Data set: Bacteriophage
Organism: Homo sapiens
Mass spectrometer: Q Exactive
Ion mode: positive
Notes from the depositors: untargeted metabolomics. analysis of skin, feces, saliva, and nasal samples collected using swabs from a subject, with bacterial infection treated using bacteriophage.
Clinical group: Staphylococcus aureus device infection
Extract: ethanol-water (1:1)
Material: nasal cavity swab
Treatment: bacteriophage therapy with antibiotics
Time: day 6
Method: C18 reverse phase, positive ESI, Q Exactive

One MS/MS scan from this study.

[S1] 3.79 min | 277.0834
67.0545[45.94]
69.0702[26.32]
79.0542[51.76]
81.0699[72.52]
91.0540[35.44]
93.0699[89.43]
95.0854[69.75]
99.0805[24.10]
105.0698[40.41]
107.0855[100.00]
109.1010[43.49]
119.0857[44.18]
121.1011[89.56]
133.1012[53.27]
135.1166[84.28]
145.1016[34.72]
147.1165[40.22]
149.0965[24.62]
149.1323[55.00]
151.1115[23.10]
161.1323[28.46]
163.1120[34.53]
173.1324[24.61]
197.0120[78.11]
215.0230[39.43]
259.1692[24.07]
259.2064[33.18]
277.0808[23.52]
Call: Ion C13H18KO4+, likely [M+K]+ of C13H18O4; structure open. Another ion of the same compound would help confirm this.
